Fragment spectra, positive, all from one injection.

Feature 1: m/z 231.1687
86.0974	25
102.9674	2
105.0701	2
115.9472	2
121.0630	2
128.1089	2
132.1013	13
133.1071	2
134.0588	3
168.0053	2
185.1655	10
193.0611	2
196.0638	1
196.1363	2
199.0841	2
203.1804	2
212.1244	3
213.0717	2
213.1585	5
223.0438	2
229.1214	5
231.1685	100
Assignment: C11H23N2O3+; most likely C11H22N2O3 as [M+H]+. No structure assigned. Class: Carboxylic acids and derivatives. Estimated probability 0.85. Retention 149 s.
Assigned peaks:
- 86.0974 C5H12N+
- 105.0701 C8H9+
- 121.0630 C8H9O+
- 132.1013 C6H14NO2+ loss of C5H9NO
- 185.1655 C10H21N2O+ loss of CH2O2
- 213.1585 C11H21N2O2+ loss of H2O
- 231.1685 C11H23N2O3+ (precursor)
Ranked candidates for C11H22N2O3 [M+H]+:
- 0.09 2-(5-aminopentanoylamino)-4-methylpentanoic acid, CC(C)CC(NC(=O)CCCCN)C(=O)O
- 0.07 Valylleucine, CC(C)CC(NC(=O)C(N)C(C)C)C(=O)O
- 0.84 other

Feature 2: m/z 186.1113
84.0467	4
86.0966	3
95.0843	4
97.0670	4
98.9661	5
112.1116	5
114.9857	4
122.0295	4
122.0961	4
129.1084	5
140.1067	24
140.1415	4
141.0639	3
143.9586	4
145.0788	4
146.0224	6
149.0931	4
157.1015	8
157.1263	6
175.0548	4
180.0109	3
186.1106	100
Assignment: C9H16NO3+; most likely C9H15NO3 as [M+H]+. No structure assigned. Retention 150 s.

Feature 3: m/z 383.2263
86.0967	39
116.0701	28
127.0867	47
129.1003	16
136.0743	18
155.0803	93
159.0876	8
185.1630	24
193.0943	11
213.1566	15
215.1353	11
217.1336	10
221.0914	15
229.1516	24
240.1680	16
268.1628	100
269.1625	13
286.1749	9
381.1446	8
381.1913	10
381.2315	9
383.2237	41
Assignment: C18H31N4O5+; most likely C18H30N4O5 as [M+H]+. No structure assigned. Estimated probability 0.80. Retention 151 s.
Assigned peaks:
- 86.0967 C5H12N+
- 116.0701 C5H10NO2+
- 127.0867 C6H11N2O+
- 129.1003 C6H13N2O+
- 136.0743 C8H10NO+
- 155.0803 C7H11N2O2+
- 159.0876 C5H11N4O2+
- 185.1630 C10H21N2O+
- 217.1336 C13H17N2O+
- 221.0914 C11H13N2O3+
- 240.1680 C12H22N3O2+
- 268.1628 C13H22N3O3+
- 269.1625 C17H21N2O+
- 286.1749 C13H24N3O4+ loss of C5H7NO
- 383.2237 C18H31N4O5+ (precursor)

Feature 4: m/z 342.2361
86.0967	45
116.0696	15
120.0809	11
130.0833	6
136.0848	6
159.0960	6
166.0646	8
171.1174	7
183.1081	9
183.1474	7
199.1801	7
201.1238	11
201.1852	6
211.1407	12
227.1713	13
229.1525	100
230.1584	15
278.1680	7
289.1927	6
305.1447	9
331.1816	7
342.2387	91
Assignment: Likely diprotin A, CCC(C)C(N)C(=O)N1CCCC1C(=O)NC(C(=O)O)C(C)CC or a close isomer (C17H31N3O4, [M+H]+). Class: Carboxylic acids and derivatives. Estimated probability 0.86. Retention 151 s.
Assigned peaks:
- 86.0967 C5H12N+
- 116.0696 C5H10NO2+
- 120.0809 C8H10N+
- 166.0646 C12H8N+
- 171.1174 C13H15+
- 183.1474 C10H19N2O+
- 199.1801 C11H23N2O+
- 201.1238 C9H17N2O3+
- 201.1852 C12H25O2+
- 229.1525 C11H21N2O3+
- 342.2387 C17H32N3O4+ (precursor)
Ranked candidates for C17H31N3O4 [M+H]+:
- 0.30 diprotin A, CCC(C)C(N)C(=O)N1CCCC1C(=O)NC(C(=O)O)C(C)CC
- 0.06 Leu-Pro-Ile, CCC(C)C(NC(=O)C1CCCN1C(=O)C(N)CC(C)C)C(=O)O
- 0.04 Ile-Pro-Leu, CCC(C)C(N)C(=O)N1CCCC1C(=O)NC(CC(C)C)C(=O)O
- 0.03 Leu-Pro-Leu, CC(C)CC(N)C(=O)N1CCCC1C(=O)NC(CC(C)C)C(=O)O
- 0.57 other

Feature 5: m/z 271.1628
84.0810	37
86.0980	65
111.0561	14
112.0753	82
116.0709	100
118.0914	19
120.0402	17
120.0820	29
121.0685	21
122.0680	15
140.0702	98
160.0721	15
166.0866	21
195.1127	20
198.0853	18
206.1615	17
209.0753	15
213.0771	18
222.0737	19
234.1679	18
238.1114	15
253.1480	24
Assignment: Tentative composition C13H23N2O4+. A better scan would help confirm this. Retention 155 s.

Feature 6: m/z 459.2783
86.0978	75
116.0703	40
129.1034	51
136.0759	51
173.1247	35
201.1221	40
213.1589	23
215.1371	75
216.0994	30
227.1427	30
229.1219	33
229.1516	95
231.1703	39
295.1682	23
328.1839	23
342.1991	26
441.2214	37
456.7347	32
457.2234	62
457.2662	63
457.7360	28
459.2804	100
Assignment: By mass alone: 116.0703 C5H10NO2+. Formula: undetermined. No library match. Retention 156 s.

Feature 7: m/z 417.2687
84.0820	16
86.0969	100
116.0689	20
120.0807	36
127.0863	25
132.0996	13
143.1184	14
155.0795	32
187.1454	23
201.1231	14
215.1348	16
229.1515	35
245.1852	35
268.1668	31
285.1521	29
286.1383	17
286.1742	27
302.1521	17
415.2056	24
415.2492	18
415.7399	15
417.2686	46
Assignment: Tentative composition C19H37N4O6+. A better scan would help confirm this. Estimated probability 0.75. Retention 157 s.
Assigned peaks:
- 86.0969 C5H12N+
- 120.0807 C8H10N+
- 127.0863 C6H11N2O+
- 143.1184 C7H15N2O+
- 155.0795 C7H11N2O2+
- 201.1231 C9H17N2O3+
- 245.1852 C12H25N2O3+
- 285.1521 C12H21N4O4+
- 286.1383 C12H20N3O5+
- 286.1742 C13H24N3O4+
- 417.2686 C19H37N4O6+ (precursor)

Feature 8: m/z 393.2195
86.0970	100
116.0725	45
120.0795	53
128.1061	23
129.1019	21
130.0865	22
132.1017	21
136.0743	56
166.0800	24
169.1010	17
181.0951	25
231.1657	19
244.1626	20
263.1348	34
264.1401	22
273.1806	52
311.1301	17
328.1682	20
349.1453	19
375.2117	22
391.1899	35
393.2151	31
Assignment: Precursor loses C6H10O5 to 231.1657. By mass alone: 169.1010 C13H13+, 86.0970 C5H12N+. Formula: undetermined. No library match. Retention 157 s.

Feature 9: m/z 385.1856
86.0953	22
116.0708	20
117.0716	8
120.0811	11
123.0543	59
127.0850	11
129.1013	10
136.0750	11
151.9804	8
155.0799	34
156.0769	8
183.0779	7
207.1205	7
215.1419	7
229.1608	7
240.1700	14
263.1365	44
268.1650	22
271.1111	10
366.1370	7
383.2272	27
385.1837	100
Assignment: By mass alone: 120.0811 C8H10N+, 116.0708 C5H10NO2+, 86.0953 C5H12N+. Formula candidates: C20H25N4O4+ (score 0.32, explains 83%). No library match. Retention 158 s.

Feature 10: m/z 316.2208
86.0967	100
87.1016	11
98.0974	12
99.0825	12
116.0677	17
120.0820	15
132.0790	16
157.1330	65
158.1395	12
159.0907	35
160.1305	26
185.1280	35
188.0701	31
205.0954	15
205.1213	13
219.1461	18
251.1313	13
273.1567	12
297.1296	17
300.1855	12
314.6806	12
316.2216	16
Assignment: C15H30N3O4+; most likely C15H29N3O4 as [M+H]+. No structure assigned. A better scan would help confirm this. Estimated probability 0.92. Retention 160 s.
Assigned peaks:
- 86.0967 C5H12N+
- 98.0974 C6H12N+
- 132.0790 C9H10N+
- 157.1330 C8H17N2O+
- 159.0907 C10H11N2+
- 185.1280 C9H17N2O2+
- 205.1213 C13H17O2+
- 316.2216 C15H30N3O4+ (precursor)

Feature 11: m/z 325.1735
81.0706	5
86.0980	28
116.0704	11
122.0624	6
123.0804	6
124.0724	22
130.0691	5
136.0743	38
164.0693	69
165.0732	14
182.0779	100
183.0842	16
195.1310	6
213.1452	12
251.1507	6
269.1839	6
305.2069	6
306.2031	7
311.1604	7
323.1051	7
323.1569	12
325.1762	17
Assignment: Tentative composition C16H25N2O5+. A better scan would help confirm this. Much of the strong signal is not assigned to this ion. Retention 160 s.

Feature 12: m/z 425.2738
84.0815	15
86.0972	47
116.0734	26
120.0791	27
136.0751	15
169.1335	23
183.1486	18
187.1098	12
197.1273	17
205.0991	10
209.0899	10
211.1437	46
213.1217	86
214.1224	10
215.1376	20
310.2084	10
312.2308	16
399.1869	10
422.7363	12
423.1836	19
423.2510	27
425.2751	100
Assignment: C21H37N4O5+; most likely C21H36N4O5 as [M+H]+. No structure assigned. A better scan would help confirm this. Estimated probability 0.73. Retention 160 s.
Assigned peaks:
- 84.0815 C5H10N+
- 86.0972 C5H12N+
- 120.0791 C8H10N+
- 136.0751 C8H10NO+
- 169.1335 C9H17N2O+
- 183.1486 C10H19N2O+
- 197.1273 C10H17N2O2+
- 205.0991 C16H13+
- 209.0899 C10H13N2O3+
- 211.1437 C11H19N2O2+
- 213.1217 C10H17N2O3+
- 215.1376 C10H19N2O3+
- 310.2084 C16H28N3O3+
- 425.2751 C21H37N4O5+ (precursor)

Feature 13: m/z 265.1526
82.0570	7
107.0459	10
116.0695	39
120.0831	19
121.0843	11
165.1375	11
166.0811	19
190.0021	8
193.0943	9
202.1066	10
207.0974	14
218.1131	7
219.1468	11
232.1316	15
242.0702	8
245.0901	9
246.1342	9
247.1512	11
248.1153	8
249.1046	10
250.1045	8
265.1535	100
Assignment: Tentative composition C14H21N2O3+. A better scan would help confirm this. Retention 162 s.

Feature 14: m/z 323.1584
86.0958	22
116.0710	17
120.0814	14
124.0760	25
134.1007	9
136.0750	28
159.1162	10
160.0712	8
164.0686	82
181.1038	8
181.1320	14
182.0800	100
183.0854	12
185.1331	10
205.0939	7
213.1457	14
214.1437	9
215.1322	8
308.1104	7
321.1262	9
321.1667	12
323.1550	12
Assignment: Tentative composition C16H23N2O5+. A better scan would help confirm this. Estimated probability 0.76. Retention 162 s.
Assigned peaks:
- 86.0958 C5H12N+
- 116.0710 C5H10NO2+
- 120.0814 C8H10N+
- 124.0760 C7H10NO+
- 136.0750 C8H10NO+
- 159.1162 C12H15+
- 164.0686 C9H10NO2+
- 181.1320 C10H17N2O+
- 182.0800 C9H12NO3+
- 185.1331 C14H17+
- 213.1457 C12H21O3+
- 214.1437 C11H20NO3+
- 323.1550 C16H23N2O5+ (precursor)

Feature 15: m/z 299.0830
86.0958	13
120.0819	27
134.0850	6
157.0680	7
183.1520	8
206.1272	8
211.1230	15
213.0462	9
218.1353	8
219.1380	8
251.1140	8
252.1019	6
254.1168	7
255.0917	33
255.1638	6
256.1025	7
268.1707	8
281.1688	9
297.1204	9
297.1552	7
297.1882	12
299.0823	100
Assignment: Precursor loses CO2 to 255.0917. By mass alone: 86.0958 C5H12N+. Formula: undetermined. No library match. Retention 163 s.

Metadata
Organism or sample type: Mus musculus
MS platform: maXis
Preparation in this study: Feces extracted with ethanol-water (9:1), sulfadimethoxine internal standard; reverse-phase C18 LC-MS, ESI positive, maXis Impact HD.
Study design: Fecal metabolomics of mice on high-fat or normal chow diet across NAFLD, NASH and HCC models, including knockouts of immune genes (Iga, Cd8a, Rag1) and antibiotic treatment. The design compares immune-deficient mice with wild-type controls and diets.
Run details: material: feces; method: reverse phase C18, ESI positive, maXis Impact HD; health: FVB, NASH driven HCC; treatment: high-fat diet; extract: ethanol-water (9:1); antibiotics: none; strain: C57Bl/6; time: 5 months
Data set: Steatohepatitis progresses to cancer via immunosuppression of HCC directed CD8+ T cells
